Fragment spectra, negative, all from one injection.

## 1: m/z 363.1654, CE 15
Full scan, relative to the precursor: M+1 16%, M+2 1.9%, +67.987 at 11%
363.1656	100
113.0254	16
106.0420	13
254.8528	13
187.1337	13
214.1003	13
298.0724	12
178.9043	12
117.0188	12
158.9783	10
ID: Tentative composition C16H27O9-. A better scan would help confirm this. Retention time: 3.5 min.

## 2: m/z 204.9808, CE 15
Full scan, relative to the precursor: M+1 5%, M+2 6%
125.0245	100	C6H5O3- (loss of SO3)
125.0284	56
139.0025	22
83.0121	16
57.0346	15	C3H5O- (loss of C3O5S)
123.0081	13
81.0314	10
107.0129	9
112.0178	9
90.9325	9
ID: Tentative composition C6H5O6S-. Retention time: 1.2 min.
Possible structures for C6H6O6S [M-H]- (probability): 0.16 Pyrogallol-1-O-sulphate, O=S(=O)(O)Oc1cccc(O)c1O | 0.06 O=S(=O)(O)Oc1cc(O)cc(O)c1 | 0.05 Pyrogallol-2-O-sulfate, O=S(=O)(O)Oc1c(O)cccc1O | 0.73 other

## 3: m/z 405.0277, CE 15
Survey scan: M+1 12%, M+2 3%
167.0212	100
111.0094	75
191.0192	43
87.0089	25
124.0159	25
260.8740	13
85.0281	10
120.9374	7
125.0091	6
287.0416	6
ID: No confident formula. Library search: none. Retention time: 0.9 min.

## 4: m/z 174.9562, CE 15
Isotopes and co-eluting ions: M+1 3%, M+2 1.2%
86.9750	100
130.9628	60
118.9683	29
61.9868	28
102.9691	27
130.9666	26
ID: Reads as calcium adduct ion (CaC4H2NO3Na-). Retention time: 0.6 min.

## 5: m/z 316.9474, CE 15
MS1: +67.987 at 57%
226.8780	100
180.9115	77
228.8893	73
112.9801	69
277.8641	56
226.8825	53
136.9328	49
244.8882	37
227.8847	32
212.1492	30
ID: Likely inorganic or metal-containing ion. A better scan would help confirm this. Retention time: 0.6 min.

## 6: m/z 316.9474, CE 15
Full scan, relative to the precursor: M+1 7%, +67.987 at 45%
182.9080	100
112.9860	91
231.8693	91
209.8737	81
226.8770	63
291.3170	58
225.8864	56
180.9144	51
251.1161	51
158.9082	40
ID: Likely inorganic or metal-containing ion. A better scan would help confirm this. Retention time: 0.2 min.

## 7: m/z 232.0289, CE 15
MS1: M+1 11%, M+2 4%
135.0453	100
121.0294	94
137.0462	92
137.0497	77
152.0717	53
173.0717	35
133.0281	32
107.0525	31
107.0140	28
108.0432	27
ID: Composition C8H10NO5S-; not identified further. A better scan would help confirm this. Retention time: 1.2 min.

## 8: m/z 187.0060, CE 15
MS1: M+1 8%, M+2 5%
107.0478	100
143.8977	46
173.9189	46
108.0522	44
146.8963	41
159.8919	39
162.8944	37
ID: Composition C7H7O4S-; not identified further. A better scan would help confirm this. Some main peaks are unassigned, so the spectrum may be mixed. Retention time: 0.3 min.

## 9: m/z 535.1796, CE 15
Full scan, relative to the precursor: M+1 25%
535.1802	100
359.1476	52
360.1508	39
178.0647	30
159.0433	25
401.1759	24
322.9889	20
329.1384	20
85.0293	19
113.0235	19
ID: Losses from the precursor: C6H8O6 to 359.1476. No confident formula. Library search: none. Retention time: 2.9 min.

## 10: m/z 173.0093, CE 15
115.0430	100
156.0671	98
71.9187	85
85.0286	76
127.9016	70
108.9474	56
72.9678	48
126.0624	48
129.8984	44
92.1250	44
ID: Likely formula C6H6O6 ([M-H]-, ion C6H5O6-). Some main peaks are unassigned, so the spectrum may be mixed. Retention time: 1.1 min.

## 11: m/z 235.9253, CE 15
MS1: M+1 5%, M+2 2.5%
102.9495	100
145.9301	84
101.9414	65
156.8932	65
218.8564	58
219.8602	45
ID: Likely inorganic or metal-containing ion. A better scan would help confirm this. Retention time: 0.5 min.

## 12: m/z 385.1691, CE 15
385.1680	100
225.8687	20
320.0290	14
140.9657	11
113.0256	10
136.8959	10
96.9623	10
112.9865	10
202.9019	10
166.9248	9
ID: Composition C19H29O6S-; not identified further. A better scan would help confirm this. The spectrum may be mixed. Retention time: 4.0 min.

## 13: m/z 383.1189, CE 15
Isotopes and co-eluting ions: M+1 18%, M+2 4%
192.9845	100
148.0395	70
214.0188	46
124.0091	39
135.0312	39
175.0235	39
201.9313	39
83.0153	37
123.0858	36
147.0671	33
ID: No confident formula. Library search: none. Retention time: 1.3 min.

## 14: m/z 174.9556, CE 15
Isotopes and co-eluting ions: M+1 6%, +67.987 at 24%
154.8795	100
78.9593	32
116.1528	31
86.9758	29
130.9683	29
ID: Likely inorganic or metal-containing ion. A better scan would help confirm this. Retention time: 0.3 min.

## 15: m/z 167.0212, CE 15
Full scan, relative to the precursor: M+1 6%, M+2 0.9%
96.0194	100	C3H2N3O- (loss of C2HNO2)
167.0209	44	precursor
69.0085	27	C2HN2O- (loss of C3H2N2O2)
104.9279	14
155.9661	13
ID: Likely formula C5H4N4O3 ([M-H]-, ion C5H3N4O3-). Retention time: 1.0 min.
Possible structures for C5H4N4O3 [M-H]- (probability): 0.32 Uric acid, O=c1[nH]c(=O)c2[nH]c(O)nc2[nH]1 | 0.07 2,4-dihydro-1H-pyrazolo[4,3-d]pyrimidine-3,5,7-trione, O=c1[nH]c(=O)c2[nH][nH]c(=O)c2[nH]1 | 0.61 other

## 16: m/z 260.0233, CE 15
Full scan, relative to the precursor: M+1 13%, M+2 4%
180.0663	100	C9H10NO3- (loss of SO3)
119.0503	70	C8H7O- (loss of CH3NO5S)
199.0072	38	C8H7O4S- (loss of CH3NO2)
260.0227	32	precursor
163.0394	27	C9H7O3- (loss of H3NO3S)
93.0343	26	C6H5O- (loss of C3H5NO5S)
215.0006	21	C8H7O5S- (loss of CH3NO)
135.0457	11	C8H7O2- (loss of CH3NO4S)
120.0530	11
106.0428	10
ID: Likely tyrosine O-sulfate, NC(Cc1ccc(OS(=O)(=O)O)cc1)C(=O)O (C9H11NO6S, [M-H]-). Likely class: Carboxylic acids and derivatives. Retention time: 1.2 min.
Possible structures for C9H11NO6S [M-H]- (probability): 0.75 tyrosine O-sulfate, NC(Cc1ccc(OS(=O)(=O)O)cc1)C(=O)O | 0.25 other

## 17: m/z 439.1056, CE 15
439.1054	100	precursor
359.1491	66	C20H23O6- (loss of SO3)
161.0596	28	C10H9O2-
263.0352	25
359.1117	23	C19H19O7- (loss of CH4O2S)
360.1553	22
178.0643	21
248.0139	19
263.1295	18	C15H19O4- (loss of C5H4O5S)
344.1246	15
ID: Tentative composition C20H23O9S-. This spectrum alone may not be enough to confirm it. The spectrum may be mixed. Retention time: 3.2 min.
Possible structures for C20H24O9S [M-H]- (probability): 0.07 COc1cc(CC2COC(c3ccc(O)c(OC)c3)C2COS(=O)(=O)O)ccc1O (in silico) | 0.03 COc1cc(C2c3cc(O)c(OC)cc3CC(CO)C2COS(=O)(=O)O)ccc1O | 0.90 other

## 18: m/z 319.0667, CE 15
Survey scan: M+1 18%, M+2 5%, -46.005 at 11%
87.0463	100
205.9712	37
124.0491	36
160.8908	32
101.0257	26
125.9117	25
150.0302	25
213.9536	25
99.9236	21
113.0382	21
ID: Tentative composition C12H15O10-. A better scan would help confirm this. Some main peaks are unassigned, so the spectrum may be mixed. Retention time: 1.6 min.

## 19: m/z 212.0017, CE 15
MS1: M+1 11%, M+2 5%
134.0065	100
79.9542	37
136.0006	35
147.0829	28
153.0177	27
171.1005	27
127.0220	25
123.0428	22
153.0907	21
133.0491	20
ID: Tentative composition C8H6NO4S-. A better scan would help confirm this. Some main peaks are unassigned, so the spectrum may be mixed. Retention time: 2.6 min.

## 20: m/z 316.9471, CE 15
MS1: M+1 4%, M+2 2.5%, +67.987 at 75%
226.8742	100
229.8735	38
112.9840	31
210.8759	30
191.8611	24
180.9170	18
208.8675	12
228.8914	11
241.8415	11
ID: Likely inorganic or metal-containing ion. A better scan would help confirm this. Retention time: 0.4 min.

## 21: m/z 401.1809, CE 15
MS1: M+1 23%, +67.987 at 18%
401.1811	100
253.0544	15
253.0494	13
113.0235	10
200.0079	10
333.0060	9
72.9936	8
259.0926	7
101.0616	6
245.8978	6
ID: Tentative composition C19H29O9-. A better scan would help confirm this. Retention time: 3.4 min.

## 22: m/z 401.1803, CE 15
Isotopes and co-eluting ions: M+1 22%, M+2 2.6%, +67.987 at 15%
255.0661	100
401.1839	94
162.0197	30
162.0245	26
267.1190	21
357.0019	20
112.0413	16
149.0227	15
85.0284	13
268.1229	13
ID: Tentative composition C19H29O9-. A better scan would help confirm this. Some main peaks are unassigned, so the spectrum may be mixed. Retention time: 3.6 min.

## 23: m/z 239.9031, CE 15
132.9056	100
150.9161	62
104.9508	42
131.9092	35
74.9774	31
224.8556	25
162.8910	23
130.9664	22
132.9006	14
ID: Likely inorganic or metal-containing ion. A better scan would help confirm this. Retention time: 0.2 min.

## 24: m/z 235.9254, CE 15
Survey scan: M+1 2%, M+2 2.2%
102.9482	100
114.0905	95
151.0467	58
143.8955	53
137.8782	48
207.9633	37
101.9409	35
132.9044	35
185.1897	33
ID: Likely inorganic or metal-containing ion. A better scan would help confirm this. Retention time: 0.4 min.

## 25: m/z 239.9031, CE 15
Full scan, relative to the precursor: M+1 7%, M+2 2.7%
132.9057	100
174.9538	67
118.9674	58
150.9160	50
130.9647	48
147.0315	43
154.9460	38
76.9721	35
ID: Likely inorganic or metal-containing ion. A better scan would help confirm this. Retention time: 0.3 min.

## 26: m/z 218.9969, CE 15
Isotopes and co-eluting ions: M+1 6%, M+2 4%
124.0163	100
123.0090	27
139.0405	14	C7H7O3- (loss of SO3)
203.9731	10
79.9589	9
95.0142	7	C5H3O2- (loss of C2H4O4S)
218.9982	6	precursor
125.0170	6
125.0212	5
94.0296	4
ID: Likely formula C7H8O6S ([M-H]-, ion C7H7O6S-). Retention time: 1.9 min.

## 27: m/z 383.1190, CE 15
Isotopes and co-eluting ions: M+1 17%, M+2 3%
383.1189	100	precursor
113.0233	12	C5H5O3-
85.0294	12	C4H5O2-
101.0262	9
207.0867	8	C8H15O6- (loss of C6H8O6)
99.0081	7	C4H3O3-
366.1090	3
202.0463	3
111.0078	3	C5H3O3-
96.9605	3
ID: Likely formula C14H24O12 ([M-H]-, ion C14H23O12-). Retention time: 1.2 min.
Possible structures for C14H24O12 [M-H]- (probability): 0.13 COCC1OC(OC2C(C(=O)O)OC(O)C(O)C2O)C(O)C(O)C1OC | 0.08 CC(=O)C1(O)OC(CO)C(OC2OC(CO)C(O)C(O)C2O)C(O)C1O | 0.07 O=C(O)C1OC(COCC2(CO)OC(CO)C(O)C2O)C(O)C(O)C1O | 0.05 COC(=O)C1OC(OC2C(O)C(CO)OC(OC)C2O)C(O)C(O)C1O | 0.67 other

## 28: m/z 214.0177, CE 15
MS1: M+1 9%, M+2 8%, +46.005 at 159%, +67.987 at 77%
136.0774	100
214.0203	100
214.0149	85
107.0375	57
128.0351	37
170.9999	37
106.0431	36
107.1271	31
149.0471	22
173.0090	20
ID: Tentative composition C8H8NO4S-. A better scan would help confirm this. Retention time: 1.3 min.

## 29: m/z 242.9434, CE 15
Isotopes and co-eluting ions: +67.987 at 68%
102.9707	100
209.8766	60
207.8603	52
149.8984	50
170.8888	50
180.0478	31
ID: Likely inorganic or metal-containing ion. A better scan would help confirm this. Retention time: 0.4 min.

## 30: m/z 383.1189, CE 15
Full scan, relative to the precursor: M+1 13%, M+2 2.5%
383.1187	100	precursor
113.0247	12	C5H5O3-
207.0864	12	C8H15O6- (loss of C6H8O6)
101.0246	9	C4H5O3-
216.0331	7
85.0299	6	C4H5O2-
75.0088	5	C2H3O3-
134.0491	5
328.0419	5
71.0139	4	C3H3O2-
ID: Tentative composition C14H23O12-. Retention time: 1.4 min.

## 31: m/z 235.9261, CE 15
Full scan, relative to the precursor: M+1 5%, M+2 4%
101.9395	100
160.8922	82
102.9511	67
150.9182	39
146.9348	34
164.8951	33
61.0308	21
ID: Likely inorganic or metal-containing ion. A better scan would help confirm this. Retention time: 0.2 min.

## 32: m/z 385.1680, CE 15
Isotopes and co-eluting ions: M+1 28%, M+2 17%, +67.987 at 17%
355.1566	100	C18H27O5S- (loss of CH2O)
356.1622	29
385.1643	21
96.9589	17	HO4S-
126.0915	9
121.0290	9	C7H5O2-
187.9754	7
375.6775	6
138.9494	5
166.1292	5
ID: Likely formula C19H30O6S ([M-H]-, ion C19H29O6S-). A better scan would help confirm this. Retention time: 4.1 min.
Possible structures for C19H30O6S [M-H]- (probability): 0.09 CC12CCC(OS(=O)(=O)O)CC1=CCC1C2CCC2(C)C(O)C(O)CC12 | 0.07 CC12CCC3C(CCC4C(O)C(OS(=O)(=O)O)CCC43C)C1CCC2=O | 0.07 11-beta-Hydroxyandrosterone-3-sulfate, CC12CC(O)C3C(CCC4CC(OS(=O)(=O)O)CCC43C)C1CCC2=O | 0.03 CC12CCC(O)CC1=CC(O)C1C2CCC2(C)C(OS(=O)(=O)O)CCC12 | 0.74 other

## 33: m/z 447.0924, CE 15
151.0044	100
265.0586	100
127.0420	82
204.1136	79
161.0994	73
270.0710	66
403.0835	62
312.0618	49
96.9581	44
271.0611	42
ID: Likely formula C21H20O11 ([M-H]-, ion C21H19O11-). The spectrum may be mixed. Retention time: 4.1 min.

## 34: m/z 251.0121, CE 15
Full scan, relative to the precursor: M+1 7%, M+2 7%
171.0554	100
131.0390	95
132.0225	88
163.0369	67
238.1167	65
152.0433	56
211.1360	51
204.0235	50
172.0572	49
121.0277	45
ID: Losses from the precursor: SO3 to 171.0554. Formula candidates: C10H7N2O4S- (score 0.14, explains 38%). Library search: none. Retention time: 3.9 min.

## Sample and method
Mass spectrometer: Waters SYNAPT G2-S
